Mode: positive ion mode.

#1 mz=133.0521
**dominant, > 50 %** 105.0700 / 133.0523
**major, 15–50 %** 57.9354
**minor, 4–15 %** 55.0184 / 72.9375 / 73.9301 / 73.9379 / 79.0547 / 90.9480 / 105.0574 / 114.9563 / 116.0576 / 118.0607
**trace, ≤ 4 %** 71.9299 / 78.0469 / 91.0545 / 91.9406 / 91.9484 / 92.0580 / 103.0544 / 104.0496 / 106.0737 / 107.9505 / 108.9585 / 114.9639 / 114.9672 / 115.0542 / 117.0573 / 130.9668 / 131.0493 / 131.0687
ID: Losses from the precursor: CO to 105.0574. Fragments with one fitting formula: 79.0547 C6H7+, 55.0184 C3H3O+. Formula: undetermined. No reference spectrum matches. RT 180 s.

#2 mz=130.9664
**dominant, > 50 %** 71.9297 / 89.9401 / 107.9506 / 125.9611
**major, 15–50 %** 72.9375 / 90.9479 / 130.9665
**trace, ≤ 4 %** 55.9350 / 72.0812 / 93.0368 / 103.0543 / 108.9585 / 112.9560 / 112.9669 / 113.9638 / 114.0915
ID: Likely inorganic or metal-containing ion. Estimated probability 0.80. RT 201 s.

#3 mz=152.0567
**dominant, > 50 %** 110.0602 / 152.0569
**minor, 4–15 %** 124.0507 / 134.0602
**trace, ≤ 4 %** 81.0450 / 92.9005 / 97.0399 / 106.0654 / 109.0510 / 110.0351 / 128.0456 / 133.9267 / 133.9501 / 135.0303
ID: Ion formula probably C5H6N5O+. RT 208 s.

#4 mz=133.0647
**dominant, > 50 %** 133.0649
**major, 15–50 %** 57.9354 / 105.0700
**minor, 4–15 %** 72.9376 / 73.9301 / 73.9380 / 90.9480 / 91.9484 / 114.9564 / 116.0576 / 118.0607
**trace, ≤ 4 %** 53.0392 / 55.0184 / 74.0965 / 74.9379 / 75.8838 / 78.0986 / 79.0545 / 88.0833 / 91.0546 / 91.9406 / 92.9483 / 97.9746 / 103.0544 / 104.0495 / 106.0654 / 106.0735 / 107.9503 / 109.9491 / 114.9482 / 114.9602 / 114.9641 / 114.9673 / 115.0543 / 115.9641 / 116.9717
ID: Composition C9H9O+; not identified further. RT 197 s.

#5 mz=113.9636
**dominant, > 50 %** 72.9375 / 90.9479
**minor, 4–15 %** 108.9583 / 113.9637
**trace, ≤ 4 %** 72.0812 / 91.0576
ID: Probably not a sample metabolite as such: iron adduct ion, FeC2H4NO+. Estimated probability 0.97. RT 187 s.

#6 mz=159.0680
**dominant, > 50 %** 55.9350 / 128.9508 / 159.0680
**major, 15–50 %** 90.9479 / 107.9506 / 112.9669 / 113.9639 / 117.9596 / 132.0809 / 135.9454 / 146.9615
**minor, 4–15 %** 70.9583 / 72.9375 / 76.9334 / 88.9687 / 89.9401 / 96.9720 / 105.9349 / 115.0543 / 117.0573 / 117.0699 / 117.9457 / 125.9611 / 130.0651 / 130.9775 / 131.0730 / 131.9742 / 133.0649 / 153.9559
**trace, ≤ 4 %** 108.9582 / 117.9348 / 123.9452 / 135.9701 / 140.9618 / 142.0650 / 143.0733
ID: Fragments with one fitting formula: 117.0699 C9H9+, 115.0543 C9H7+. Formula: undetermined. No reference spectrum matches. RT 216 s.

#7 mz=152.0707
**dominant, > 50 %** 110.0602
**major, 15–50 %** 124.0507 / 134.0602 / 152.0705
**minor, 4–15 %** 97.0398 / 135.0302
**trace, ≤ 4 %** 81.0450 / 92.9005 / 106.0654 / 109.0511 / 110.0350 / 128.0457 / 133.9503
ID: [M+H]+ of C8H9NO2; best candidate, uncertain: Acetaminophen, CC(=O)Nc1ccc(O)cc1. Estimated probability 0.57. RT 208 s.
Peak formulas, by exact mass: m/z 152.0705 C8H10NO2+ precursor | m/z 134.0602 C8H8NO+ (loss of H2O) | m/z 110.0602 C6H8NO+ (loss of C2H2O)
Possible structures for C8H9NO2 [M+H]+ (probability): Acetaminophen, CC(=O)Nc1ccc(O)cc1 0.57 | 1-(5-amino-2-hydroxyphenyl)ethanone, CC(=O)c1cc(N)ccc1O 0.04 | 2-Acetamidophenol, CC(=O)Nc1ccccc1O 0.04 | other 0.35

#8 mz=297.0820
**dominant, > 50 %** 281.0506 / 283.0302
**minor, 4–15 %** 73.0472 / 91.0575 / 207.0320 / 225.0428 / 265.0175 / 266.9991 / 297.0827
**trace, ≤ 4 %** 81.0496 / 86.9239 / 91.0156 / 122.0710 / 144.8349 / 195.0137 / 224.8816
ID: Probably not a sample metabolite as such: iron adduct ion, FeC10H25O4S+. Estimated probability 0.68. RT 215 s.

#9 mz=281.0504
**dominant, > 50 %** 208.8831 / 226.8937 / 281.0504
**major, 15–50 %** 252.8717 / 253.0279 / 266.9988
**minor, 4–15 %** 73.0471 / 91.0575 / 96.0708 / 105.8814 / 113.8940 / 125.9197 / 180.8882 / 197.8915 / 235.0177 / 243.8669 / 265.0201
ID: Likely inorganic or metal-containing ion. Estimated probability 0.80. RT 185 s.

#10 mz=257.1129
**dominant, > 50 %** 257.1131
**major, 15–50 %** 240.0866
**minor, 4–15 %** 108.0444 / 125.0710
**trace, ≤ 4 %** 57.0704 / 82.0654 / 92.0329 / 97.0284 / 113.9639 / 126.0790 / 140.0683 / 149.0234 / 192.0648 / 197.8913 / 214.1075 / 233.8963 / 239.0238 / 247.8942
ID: [M+H]+ of C11H16N2O5; best candidate, uncertain: 1-(beta-Ribofuranosyl)-1,4-dihydronicotinamide, NC(=O)C1=CN(C2OC(CO)C(O)C2O)C=CC1. Estimated probability 0.58. RT 214 s.
Peak formulas, by exact mass: m/z 257.1131 C11H17N2O5+ precursor | m/z 240.0866 C11H14NO5+ (loss of NH3) | m/z 149.0234 C8H5O3+ | m/z 125.0710 C6H9N2O+ | m/z 108.0444 C6H6NO+ | m/z 97.0284 C5H5O2+ | m/z 82.0654 C5H8N+
Possible structures for C11H16N2O5 [M+H]+ (probability): 1-(beta-Ribofuranosyl)-1,4-dihydronicotinamide, NC(=O)C1=CN(C2OC(CO)C(O)C2O)C=CC1 0.58 | NC(=O)C1=CN(C2(O)COC(CO)C2O)C=CC1 0.03 | other 0.39

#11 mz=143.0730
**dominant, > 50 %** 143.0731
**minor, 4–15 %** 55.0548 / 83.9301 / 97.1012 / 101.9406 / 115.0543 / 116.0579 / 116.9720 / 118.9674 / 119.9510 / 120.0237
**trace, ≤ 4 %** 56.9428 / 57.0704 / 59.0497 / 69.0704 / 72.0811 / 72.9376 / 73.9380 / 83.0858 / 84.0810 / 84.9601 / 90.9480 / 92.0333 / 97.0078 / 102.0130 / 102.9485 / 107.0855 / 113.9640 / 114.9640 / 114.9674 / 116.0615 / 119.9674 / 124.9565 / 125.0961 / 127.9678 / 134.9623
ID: Losses from the precursor: HCN to 116.0615. Fragments with one fitting formula: 115.0543 C9H7+. Formula: undetermined. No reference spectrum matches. RT 204 s.

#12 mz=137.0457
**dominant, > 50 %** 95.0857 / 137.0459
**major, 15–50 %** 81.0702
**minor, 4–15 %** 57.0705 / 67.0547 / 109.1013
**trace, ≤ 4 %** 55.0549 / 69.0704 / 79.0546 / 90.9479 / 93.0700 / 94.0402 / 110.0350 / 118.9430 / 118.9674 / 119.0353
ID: Likely formula C5H4N4O ([M+H]+, ion C5H5N4O+). RT 200 s.

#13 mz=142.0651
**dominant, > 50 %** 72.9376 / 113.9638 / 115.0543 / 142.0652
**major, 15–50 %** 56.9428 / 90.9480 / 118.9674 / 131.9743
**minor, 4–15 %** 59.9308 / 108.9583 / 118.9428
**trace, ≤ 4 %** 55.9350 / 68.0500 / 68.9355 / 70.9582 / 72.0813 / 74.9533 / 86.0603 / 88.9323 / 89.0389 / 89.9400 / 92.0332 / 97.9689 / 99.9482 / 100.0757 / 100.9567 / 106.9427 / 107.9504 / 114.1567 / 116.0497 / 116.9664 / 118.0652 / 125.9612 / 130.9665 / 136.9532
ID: Ion formula probably C10H8N+. The call may need more than this one scan. Much of the strong signal is not assigned to this ion. RT 197 s.

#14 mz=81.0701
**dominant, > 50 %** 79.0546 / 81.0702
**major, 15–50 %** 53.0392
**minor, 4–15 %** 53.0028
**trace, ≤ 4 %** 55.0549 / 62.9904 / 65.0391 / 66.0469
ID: Composition C6H9+; not identified further. RT 187 s.

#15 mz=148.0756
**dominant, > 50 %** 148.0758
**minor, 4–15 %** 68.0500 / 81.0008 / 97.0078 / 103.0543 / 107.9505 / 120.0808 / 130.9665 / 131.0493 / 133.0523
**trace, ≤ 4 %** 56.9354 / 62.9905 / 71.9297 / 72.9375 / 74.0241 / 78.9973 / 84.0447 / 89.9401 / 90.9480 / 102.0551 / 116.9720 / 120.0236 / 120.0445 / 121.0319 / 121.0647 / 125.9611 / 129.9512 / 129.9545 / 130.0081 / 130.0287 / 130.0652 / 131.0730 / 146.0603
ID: Likely formula C9H9NO ([M+H]+, ion C9H10NO+). RT 203 s.

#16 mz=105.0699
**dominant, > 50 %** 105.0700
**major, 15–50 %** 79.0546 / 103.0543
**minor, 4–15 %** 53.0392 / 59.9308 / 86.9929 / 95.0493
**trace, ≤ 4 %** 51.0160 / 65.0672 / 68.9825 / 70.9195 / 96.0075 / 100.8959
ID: Composition C8H9+; not identified further. May be an in-source fragment. RT 189 s.

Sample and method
Organism or sample type: Caenorhabditis elegans
Mass spectrometer: Q Exactive HF
Sample metadata: strain: N2 (wild type); material: worm body (endo-metabolome); method: positive mode, MS2 top10; genotype: wild type
Dataset: Serotonin biosynthesis and metabolism in C. elegans
